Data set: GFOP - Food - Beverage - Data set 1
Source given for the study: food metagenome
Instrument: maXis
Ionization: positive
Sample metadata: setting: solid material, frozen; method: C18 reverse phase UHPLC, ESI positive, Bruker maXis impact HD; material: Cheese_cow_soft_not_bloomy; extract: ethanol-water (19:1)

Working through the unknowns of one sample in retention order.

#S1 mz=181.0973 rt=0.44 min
181.0970 100 = precursor / 163.0865 69 = C9H11N2O+ loss of H2O / 150.0539 21 / 139.0505 12 = C6H7N2O2+ loss of C3H6
95.0592 9 / 136.0740 7 / 122.0584 7 / 91.0549 7 = C7H7+ loss of C2H6N2O2
135.0907 6 = C8H11N2+ loss of CH2O2 / 94.0650 5 = C6H8N+ loss of C3H5NO2 / 119.0487 5 = C8H7O+ loss of CH6N2O / 121.0402 4 = C6H5N2O+ loss of C3H8O
93.0457 4 = C5H5N2+ loss of C4H8O2 / 164.0877 4 / 110.0715 4 / 93.0257 4
151.0546 4 / 135.0321 4
Identity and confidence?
The ion is C9H13N2O2+. This scan alone may not settle the call.

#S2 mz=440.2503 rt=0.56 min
244.1289 100 = C10H18N3O4+ loss of C10H16N2O2 / 138.0546 42 = C7H8NO2+ / 147.0765 40 = C5H11N2O3+ / 169.1331 21 = C9H17N2O+
144.0654 16 = C6H10NO3+ / 155.0820 15 = C7H11N2O2+ / 120.0813 15 = C8H10N+ / 215.1392 14 = C10H19N2O3+
186.0755 13 = C8H12NO4+ / 127.0869 12 = C6H11N2O+ / 227.1042 12 / 245.1311 12
168.0669 11 / 272.1594 11 = C12H22N3O4+ loss of C8H12N2O2 / 166.0845 10 / 130.0496 10 = C5H8NO3+
276.1089 10 / 70.0657 9 = C4H8N+
Identity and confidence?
Ion C20H34N5O6+, likely [M+H]+ of C20H33N5O6; structure open. This scan alone may not settle the call.
Structure candidates for C20H33N5O6 [M+H]+, most likely first: CC(C)C(NC(=O)C1CCCN1)C(=O)N1CCCC1C(=O)NC(CCC(N)=O)C(=O)O (in silico), p=0.21; none of these, p=0.79

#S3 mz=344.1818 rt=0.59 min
116.0706 100 = C5H10NO2+ / 181.0980 79 = C9H13N2O2+ loss of C6H13NO4 / 201.1235 56 = C9H17N2O3+ loss of C6H9NO3 / 227.1031 53 = C10H15N2O4+ loss of C5H11NO2
215.1378 49 / 102.0543 33 = C4H8NO2+ / 209.0919 33 = C10H13N2O3+ loss of C5H13NO3 / 182.0790 28
72.0814 28 = C4H10N+ / 70.0655 22 = C4H8N+ / 84.0453 22 = C4H6NO+ / 183.0815 13
229.1185 13 = C10H17N2O4+ loss of C5H9NO2 / 230.1125 10 = C9H16N3O4+ loss of C6H10O2 / 183.1122 8 = C9H15N2O2+ loss of C6H11NO4 / 86.0954 7
202.1273 5 / 166.0838 5
Identity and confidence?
Tentatively Glu-Val-Pro, CC(C)C(NC(=O)C(N)CCC(=O)O)C(=O)N1CCCC1C(=O)O or a related isomer (C15H25N3O6, [M+H]+). Class: Carboxylic acids and derivatives.
Structure candidates for C15H25N3O6 [M+H]+, most likely first: Glu-Val-Pro, CC(C)C(NC(=O)C(N)CCC(=O)O)C(=O)N1CCCC1C(=O)O, p=0.55; none of these, p=0.45

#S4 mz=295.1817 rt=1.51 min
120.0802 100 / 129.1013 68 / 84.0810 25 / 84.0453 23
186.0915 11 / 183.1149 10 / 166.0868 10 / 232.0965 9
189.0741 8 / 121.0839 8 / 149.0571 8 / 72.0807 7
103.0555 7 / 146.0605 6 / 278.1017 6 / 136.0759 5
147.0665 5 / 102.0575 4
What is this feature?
By mass alone: 136.0759 C8H10NO+, 120.0802 C8H10N+, 84.0810 C5H10N+, 72.0807 C4H10N+.

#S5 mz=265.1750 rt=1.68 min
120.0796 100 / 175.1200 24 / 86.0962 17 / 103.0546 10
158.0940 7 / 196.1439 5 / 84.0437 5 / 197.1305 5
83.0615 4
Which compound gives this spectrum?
By mass alone: 103.0546 C8H7+, 86.0962 C5H12N+.

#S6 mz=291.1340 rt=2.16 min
144.0807 100 = C10H10N+ loss of C5H9NO4 / 136.0747 52 = C8H10NO+ loss of C7H9NO3 / 145.0853 12 / 119.0495 9 = C8H7O+ loss of C7H12N2O3
91.0556 9 / 143.0723 9 / 132.0816 5 = C9H10N+ loss of C6H9NO4
Best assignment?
Ion C15H19N2O4+, likely [M+H]+ of C15H18N2O4; structure open. Class: Indoles and derivatives.

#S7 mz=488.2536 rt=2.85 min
183.1503 100 / 147.0766 76 = C5H11N2O3+ / 357.2130 60 = C16H29N4O5+ loss of C5H9NOS / 201.1062 45 = C9H17N2OS+
342.1841 44 = C16H28N3O3S+ loss of C5H10N2O3 / 229.1021 43 = C18H13+ / 211.1446 38 = C11H19N2O2+ / 260.1609 36 = C11H22N3O4+
488.2525 35 = precursor / 104.0531 33 = C4H10NS+ / 130.0497 24 = C5H8NO3+ / 181.0969 21 = C9H13N2O2+
244.1297 20 = C10H18N3O4+ / 341.1817 16 = C15H25N4O5+ loss of C6H13NOS / 120.0800 13 = C8H10N+ / 86.0971 13 = C5H12N+
343.1843 12 = C20H27N2OS+ loss of CH11N3O5 / 184.1508 11
What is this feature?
Ion C21H38N5O6S+, likely [M+H]+ of C21H37N5O6S; structure open. Class: Polypeptides.
Structure candidates for C21H37N5O6S [M+H]+, most likely first: CSCCC(N)C(=O)N1CCCC1C(=O)NC(CC(C)C)C(=O)NC(CCC(N)=O)C(=O)O (in silico), p=0.11; CCC(C)C(NC(=O)C1CCCN1C(=O)C(N)CCSC)C(=O)NC(CCC(N)=O)C(=O)O (in silico), p=0.06; none of these, p=0.83

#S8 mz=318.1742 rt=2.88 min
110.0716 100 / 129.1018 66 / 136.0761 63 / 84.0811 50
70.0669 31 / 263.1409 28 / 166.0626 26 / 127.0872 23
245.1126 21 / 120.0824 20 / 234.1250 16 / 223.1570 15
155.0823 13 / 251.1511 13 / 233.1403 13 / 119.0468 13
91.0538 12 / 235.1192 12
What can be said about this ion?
By mass alone: 91.0538 C7H7+, 84.0811 C5H10N+.

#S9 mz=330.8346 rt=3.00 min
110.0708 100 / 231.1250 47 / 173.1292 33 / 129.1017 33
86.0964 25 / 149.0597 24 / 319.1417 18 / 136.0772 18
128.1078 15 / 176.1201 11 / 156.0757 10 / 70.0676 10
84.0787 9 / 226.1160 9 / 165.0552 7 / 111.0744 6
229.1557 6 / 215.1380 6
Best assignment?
By mass alone: 110.0708 C5H8N3+, 86.0964 C5H12N+.

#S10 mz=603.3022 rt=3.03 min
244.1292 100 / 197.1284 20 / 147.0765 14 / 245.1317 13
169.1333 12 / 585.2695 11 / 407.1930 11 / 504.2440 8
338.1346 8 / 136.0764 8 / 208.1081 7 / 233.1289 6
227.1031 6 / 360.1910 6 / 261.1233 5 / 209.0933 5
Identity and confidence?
By mass alone: 147.0765 C5H11N2O3+, 136.0764 C8H10NO+.

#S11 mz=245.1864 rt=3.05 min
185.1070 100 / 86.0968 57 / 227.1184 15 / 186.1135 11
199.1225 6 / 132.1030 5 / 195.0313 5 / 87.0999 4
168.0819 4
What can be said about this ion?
Tentative composition C12H25N2O3+. Some main peaks are unassigned, so the spectrum may be mixed.

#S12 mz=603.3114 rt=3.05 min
244.1292 100 = C10H18N3O4+ / 603.3143 25 = precursor / 197.1284 19 = C10H17N2O2+ / 585.2693 13
169.1338 11 = C9H17N2O+ / 147.0757 11 = C5H11N2O3+ / 245.1320 11 / 338.1361 10
136.0748 9 / 208.1075 9 = C10H14N3O2+ / 407.1920 8 = C19H27N4O6+ loss of C10H16N2O2 / 504.2437 7 = C24H34N5O7+ loss of C5H9NO
227.1028 6 = C10H15N2O4+ / 233.1286 6 = C13H17N2O2+ / 409.2057 6 = C14H29N6O8+ loss of C15H14 / 209.0911 6
586.2760 5 / 261.1241 5 = C14H17N2O3+
Annotation?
Likely CC(C)C(N)C(=O)N1CCCC1C(=O)NC(Cc1ccc(O)cc1)C(=O)N1CCCC1C(=O)NC(CCC(N)=O)C(=O)O or a close isomer (C29H42N6O8, [M+H]+). Class: Polypeptides.
Structure candidates for C29H42N6O8 [M+H]+, most likely first: CC(C)C(N)C(=O)N1CCCC1C(=O)NC(Cc1ccc(O)cc1)C(=O)N1CCCC1C(=O)NC(CCC(N)=O)C(=O)O, p=0.75; none of these, p=0.25

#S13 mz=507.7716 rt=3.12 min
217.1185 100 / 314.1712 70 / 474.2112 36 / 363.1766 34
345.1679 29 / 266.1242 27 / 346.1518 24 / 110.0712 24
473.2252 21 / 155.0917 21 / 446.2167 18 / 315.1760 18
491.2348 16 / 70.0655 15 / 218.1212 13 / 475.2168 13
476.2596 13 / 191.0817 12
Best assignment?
By mass alone: 110.0712 C5H8N3+, 70.0655 C4H8N+.

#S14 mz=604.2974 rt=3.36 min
261.1232 100 = C14H17N2O3+ / 604.2969 87 = precursor / 489.2346 85 = C24H33N4O7+ loss of C5H9NO2 / 326.1708 85 = C15H24N3O5+
227.1027 71 = C10H15N2O4+ / 233.1284 62 = C13H17N2O2+ / 197.1283 52 = C10H17N2O2+ / 360.1915 43 = C19H26N3O4+
136.0758 43 = C8H10NO+ / 169.1333 40 = C9H17N2O+ / 441.2345 36 = C20H33N4O7+ loss of C9H9NO2 / 490.2383 28
245.1130 19 = C10H17N2O5+ / 461.2401 17 = C23H33N4O6+ loss of C6H9NO3 / 116.0702 16 = C5H10NO2+ / 327.1749 15
262.1258 14 / 229.1179 13 = C10H17N2O4+
What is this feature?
Likely beta-casochemotide-1, CC(C)C(NC(=O)C1CCCN1C(=O)C(N)Cc1ccc(O)cc1)C(=O)NC(CCC(=O)O)C(=O)N1CCCC1C(=O)O or a close isomer (C29H41N5O9, [M+H]+). Class: Polypeptides.
Structure candidates for C29H41N5O9 [M+H]+, most likely first: beta-casochemotide-1, CC(C)C(NC(=O)C1CCCN1C(=O)C(N)Cc1ccc(O)cc1)C(=O)NC(CCC(=O)O)C(=O)N1CCCC1C(=O)O, p=0.74; none of these, p=0.26

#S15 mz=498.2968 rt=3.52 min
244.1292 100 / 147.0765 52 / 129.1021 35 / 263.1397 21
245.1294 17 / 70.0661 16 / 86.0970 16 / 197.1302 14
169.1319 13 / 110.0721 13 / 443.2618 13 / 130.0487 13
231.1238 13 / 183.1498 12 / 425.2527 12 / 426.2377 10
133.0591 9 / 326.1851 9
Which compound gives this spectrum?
By mass alone: 147.0765 C5H11N2O3+, 129.1021 C6H13N2O+, 86.0970 C5H12N+.

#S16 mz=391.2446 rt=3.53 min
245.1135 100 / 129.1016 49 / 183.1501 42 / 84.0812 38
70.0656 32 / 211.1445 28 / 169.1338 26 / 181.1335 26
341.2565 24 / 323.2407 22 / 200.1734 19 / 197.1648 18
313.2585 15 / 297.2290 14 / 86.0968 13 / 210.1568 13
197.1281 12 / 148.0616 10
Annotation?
By mass alone: 169.1338 C9H17N2O+, 148.0616 C6H6N5+, 86.0968 C5H12N+, 84.0812 C5H10N+, 70.0656 C4H8N+.

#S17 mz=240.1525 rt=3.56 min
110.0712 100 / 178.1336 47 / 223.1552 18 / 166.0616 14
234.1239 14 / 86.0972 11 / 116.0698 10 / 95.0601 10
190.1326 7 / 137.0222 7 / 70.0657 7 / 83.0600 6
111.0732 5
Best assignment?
Formula candidates: C12H22N3S+ 0.11. By mass alone: 110.0712 C5H8N3+, 95.0601 C5H7N2+, 86.0972 C5H12N+, 83.0600 C4H7N2+, 70.0657 C4H8N+.

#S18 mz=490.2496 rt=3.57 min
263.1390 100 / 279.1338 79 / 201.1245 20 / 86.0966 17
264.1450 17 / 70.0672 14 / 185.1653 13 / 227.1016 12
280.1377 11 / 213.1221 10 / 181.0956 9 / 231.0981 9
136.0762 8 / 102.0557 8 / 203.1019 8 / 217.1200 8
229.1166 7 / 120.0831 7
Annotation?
By mass alone: 136.0762 C8H10NO+, 102.0557 C4H8NO2+, 86.0966 C5H12N+.

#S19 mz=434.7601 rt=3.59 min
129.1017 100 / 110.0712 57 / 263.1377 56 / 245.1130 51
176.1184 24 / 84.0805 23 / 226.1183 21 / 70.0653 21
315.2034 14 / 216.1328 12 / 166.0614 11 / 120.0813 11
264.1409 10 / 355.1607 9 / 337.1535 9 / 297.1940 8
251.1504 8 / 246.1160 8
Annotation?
By mass alone: 120.0813 C8H10N+, 110.0712 C5H8N3+, 84.0805 C5H10N+, 70.0653 C4H8N+.

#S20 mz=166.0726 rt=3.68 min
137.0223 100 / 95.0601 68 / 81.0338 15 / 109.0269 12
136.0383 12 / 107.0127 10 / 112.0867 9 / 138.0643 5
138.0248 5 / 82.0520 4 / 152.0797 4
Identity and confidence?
By mass alone: 95.0601 C5H7N2+.

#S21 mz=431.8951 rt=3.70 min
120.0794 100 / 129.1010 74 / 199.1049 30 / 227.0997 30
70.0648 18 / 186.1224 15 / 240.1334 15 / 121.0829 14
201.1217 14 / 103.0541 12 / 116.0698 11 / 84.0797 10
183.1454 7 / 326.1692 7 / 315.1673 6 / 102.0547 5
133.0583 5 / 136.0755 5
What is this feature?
By mass alone: 136.0755 C8H10NO+, 103.0541 C8H7+, 102.0547 C4H8NO2+, 70.0648 C4H8N+.

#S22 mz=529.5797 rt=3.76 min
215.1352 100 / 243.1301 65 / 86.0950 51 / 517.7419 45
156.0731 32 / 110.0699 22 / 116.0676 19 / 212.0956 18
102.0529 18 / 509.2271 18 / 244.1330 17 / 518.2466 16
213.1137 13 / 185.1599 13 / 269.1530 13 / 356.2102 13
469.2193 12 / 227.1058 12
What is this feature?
No confident match or formula.

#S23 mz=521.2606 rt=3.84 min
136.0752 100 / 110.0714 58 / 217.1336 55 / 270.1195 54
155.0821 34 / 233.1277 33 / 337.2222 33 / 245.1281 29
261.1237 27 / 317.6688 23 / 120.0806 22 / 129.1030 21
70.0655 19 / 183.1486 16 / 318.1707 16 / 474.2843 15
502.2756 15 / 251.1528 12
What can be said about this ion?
Formula candidates: C25H37N4O8+ 0.08. By mass alone: 129.1030 C6H13N2O+, 120.0806 C8H10N+, 110.0714 C5H8N3+, 70.0655 C4H8N+.

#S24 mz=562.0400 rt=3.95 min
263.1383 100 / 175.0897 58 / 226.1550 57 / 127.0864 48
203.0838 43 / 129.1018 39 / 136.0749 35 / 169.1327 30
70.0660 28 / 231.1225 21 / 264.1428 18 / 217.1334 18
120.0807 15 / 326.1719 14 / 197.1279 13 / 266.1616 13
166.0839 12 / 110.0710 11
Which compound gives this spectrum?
By mass alone: 127.0864 C6H11N2O+, 120.0807 C8H10N+, 110.0710 C5H8N3+.

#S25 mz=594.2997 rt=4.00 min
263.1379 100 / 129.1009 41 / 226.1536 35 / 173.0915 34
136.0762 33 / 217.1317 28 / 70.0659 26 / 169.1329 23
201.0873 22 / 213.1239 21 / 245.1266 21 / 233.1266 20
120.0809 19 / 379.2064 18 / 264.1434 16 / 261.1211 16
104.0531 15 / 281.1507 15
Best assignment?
By mass alone: 173.0915 C7H13N2O3+, 136.0762 C8H10NO+, 120.0809 C8H10N+.
